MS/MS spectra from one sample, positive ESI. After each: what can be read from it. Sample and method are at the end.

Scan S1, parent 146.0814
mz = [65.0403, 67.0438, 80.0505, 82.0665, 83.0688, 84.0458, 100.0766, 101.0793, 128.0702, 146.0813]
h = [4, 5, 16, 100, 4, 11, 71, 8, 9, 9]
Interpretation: Ion formula C6H12NO3+; adduct and structure open. A better scan would help confirm this. Elutes at 17 s.

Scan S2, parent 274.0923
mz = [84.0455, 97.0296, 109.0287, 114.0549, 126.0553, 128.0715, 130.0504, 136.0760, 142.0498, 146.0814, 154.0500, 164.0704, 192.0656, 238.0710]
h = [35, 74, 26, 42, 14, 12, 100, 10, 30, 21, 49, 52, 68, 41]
assignment = ["", "", "C6H5O2+", "C5H8NO2+", "C6H8NO2+", "C6H10NO2+", "C5H8NO3+", "C8H10NO+", "C6H8NO3+", "C6H12NO3+", "C7H8NO3+", "C9H10NO2+", "C10H10NO3+ (CH6O4 lost)", "C11H12NO5+ (2 H2O lost)"]
Interpretation: Likely formula C11H15NO7 ([M+H]+, ion C11H16NO7+). Class: Carboxylic acids and derivatives. Estimated probability 0.75. Elutes at 20 s.
Candidates for C11H17NO8 [M+H-H2O]+, with the chance of each: O=C(O)C1CCC(=O)N1CC1(O)OCC(O)C(O)C1O: 0.08 | N-Fructosyl pyroglutamate, O=C(O)C1CCC(=O)N1CC1(O)OC(CO)C(O)C1O: 0.07 | other: 0.85

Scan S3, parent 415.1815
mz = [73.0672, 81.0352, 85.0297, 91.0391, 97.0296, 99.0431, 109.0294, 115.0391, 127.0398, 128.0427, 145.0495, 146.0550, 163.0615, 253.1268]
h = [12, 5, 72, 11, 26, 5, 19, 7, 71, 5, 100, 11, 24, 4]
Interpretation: Small ions: 127.0398 C6H7O3+, 115.0391 C5H7O3+, 109.0294 C6H5O2+, 91.0391 C3H7O3+. Elutes at 26 s.

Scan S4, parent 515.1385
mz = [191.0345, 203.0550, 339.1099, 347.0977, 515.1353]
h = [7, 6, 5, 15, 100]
assignment = ["C10H7O4+", "C8H11O6+", "", "C14H19O10+", "precursor"]
Interpretation: Likely formula C20H28O14 ([M+Na]+, ion C20H28NaO14+). A better scan would help confirm this. Estimated probability 0.77. Elutes at 37 s.

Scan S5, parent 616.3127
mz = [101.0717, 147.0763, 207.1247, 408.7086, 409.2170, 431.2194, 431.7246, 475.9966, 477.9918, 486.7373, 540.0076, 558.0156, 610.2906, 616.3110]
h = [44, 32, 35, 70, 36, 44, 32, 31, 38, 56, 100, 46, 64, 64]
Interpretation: Small ions: 147.0763 C5H11N2O3+, 101.0717 C4H9N2O+. Elutes at 178 s.

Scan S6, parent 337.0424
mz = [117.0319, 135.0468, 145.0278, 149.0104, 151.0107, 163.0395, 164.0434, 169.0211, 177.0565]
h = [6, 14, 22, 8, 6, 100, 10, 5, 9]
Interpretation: Ranked ion formulas (unconfirmed): C13H13N4O3S2+ (100% of fragment height). Top candidate: [M+H]+ of C13H12N4O3S2. Assuming C13H13N4O3S2+: fragments: 163.0395 C9H7O3+, 145.0278 C9H5O2+. Elutes at 185 s.

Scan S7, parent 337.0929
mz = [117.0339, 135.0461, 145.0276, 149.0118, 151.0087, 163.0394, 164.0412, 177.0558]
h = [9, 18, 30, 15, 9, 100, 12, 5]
assignment = ["C8H5O+", "", "C9H5O2+", "", "", "C9H7O3+", "", ""]
Interpretation: Likely formula C16H16O8 ([M+H]+, ion C16H17O8+). Class: Cinnamic acids and derivatives. Estimated probability 0.80. Elutes at 187 s.
Candidates for C16H16O8 [M+H]+, with the chance of each: Dactylifric acid, O=C(C=Cc1ccc(O)c(O)c1)OC1C=C(C(=O)O)CC(O)C1O: 0.14 | 3-Caffeoylquinic acid lactone, O=C(C=Cc1ccc(O)c(O)c1)OC1CC2(O)CC(OC2=O)C1O: 0.09 | 4-o-caffeoylshikimic acid, O=C(C=Cc1ccc(O)c(O)c1)OC1C(O)C=C(C(=O)O)CC1O: 0.07 | O=C(C=Cc1ccc(O)c(O)c1)OC12CC(O)C(O)C(C1)OC2=O: 0.05 | other: 0.65

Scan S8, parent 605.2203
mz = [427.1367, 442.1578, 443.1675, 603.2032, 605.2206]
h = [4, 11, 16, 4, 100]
assignment = ["C21H24NaO8+", "C22H27NaO8+•", "C22H28NaO8+", "", "precursor"]
Interpretation: Likely formula C28H38O13 ([M+Na]+, ion C28H38NaO13+). Estimated probability 0.98. Elutes at 229 s.
Candidates for C28H38O13 [M+Na]+, with the chance of each: COc1cc(C2c3cc(OC)c(OC4OC(CO)C(O)C(O)C4O)c(OC)c3CC(CO)C2CO)cc(OC)c1O: 0.17 | 5,5'-Dimethoxylariciresinol 4-O-glucoside, COc1cc(CC2COC(c3cc(OC)c(OC4OC(CO)C(O)C(O)C4O)c(OC)c3)C2CO)cc(OC)c1O: 0.05 | other: 0.78

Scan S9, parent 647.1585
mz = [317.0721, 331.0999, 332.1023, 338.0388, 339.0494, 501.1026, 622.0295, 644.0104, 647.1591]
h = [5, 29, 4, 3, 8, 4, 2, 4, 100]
assignment = ["C9H17O12+", "C12H20NaO9+", "", "C16H11NaO7+•", "", "", "", "", "precursor"]
Interpretation: Likely formula C28H32O16 ([M+Na]+, ion C28H32NaO16+). Class: Flavonoids. Estimated probability 0.97. Elutes at 239 s.
Candidates for C28H32O16 [M+Na]+, with the chance of each: Isorhamnetin 3-O-neohesperidoside, COc1cc(-c2oc3cc(O)cc(O)c3c(=O)c2OC2OC(CO)C(O)C(O)C2OC2OC(C)C(O)C(O)C2O)ccc1O: 0.06 | 7-O-Methylrutin, COc1cc(O)c2c(=O)c(OC3OC(COC4OC(C)C(O)C(O)C4O)C(O)C(O)C3O)c(-c3ccc(O)c(O)c3)oc2c1: 0.04 | other: 0.90

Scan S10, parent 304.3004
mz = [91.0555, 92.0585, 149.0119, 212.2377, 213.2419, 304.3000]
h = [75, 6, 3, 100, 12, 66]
assignment = ["", "", "", "C14H30N+ (C7H8 lost)", "", "precursor"]
Interpretation: Likely Benzododecinium, CCCCCCCCCCCC[N+](C)(C)Cc1ccccc1 or a close isomer (C21H38N, [M]+). Class: Benzene and substituted derivatives. A better scan would help confirm this. Estimated probability 0.90. Elutes at 415 s.
Candidates for C21H38N [M]+, with the chance of each: Benzododecinium, CCCCCCCCCCCC[N+](C)(C)Cc1ccccc1: 0.90 | other: 0.10

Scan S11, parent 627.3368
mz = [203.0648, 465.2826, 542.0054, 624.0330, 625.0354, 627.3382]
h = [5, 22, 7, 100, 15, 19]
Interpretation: Ion formula C30H52NaO12+; adduct and structure open. A better scan would help confirm this. Much of the strong signal is not assigned to this ion. Elutes at 415 s.

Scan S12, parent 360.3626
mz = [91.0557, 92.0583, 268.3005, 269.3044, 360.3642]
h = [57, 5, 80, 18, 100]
assignment = ["", "", "C18H38N+ (C7H8 lost)", "", "precursor"]
Interpretation: Ion formula C25H46N+; adduct and structure open. Class: Benzene and substituted derivatives. A better scan would help confirm this. Estimated probability 0.96. Elutes at 495 s.

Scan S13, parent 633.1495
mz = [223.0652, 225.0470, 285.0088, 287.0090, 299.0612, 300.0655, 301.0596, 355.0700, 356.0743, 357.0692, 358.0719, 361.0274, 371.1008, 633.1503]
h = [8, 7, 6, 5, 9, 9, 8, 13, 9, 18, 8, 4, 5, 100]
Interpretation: Likely siloxane background ion. Estimated probability 0.95. Elutes at 571 s.

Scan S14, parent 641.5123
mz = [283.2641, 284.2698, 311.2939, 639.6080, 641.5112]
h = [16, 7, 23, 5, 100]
assignment = ["C18H35O2+", "", "C20H39O2+", "", "precursor"]
Interpretation: Ion formula probably C41H69O5+. Elutes at 728 s.

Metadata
Source given for the study: food metagenome
Instrument: maXis
Setting: liquid
Method: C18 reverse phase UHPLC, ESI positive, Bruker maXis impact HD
Extract: ethanol-water (9:1)
Food category: beverage_nonalcoholic
Material: beverage
Data set: GFOP - Food - Beverage - Data set 1
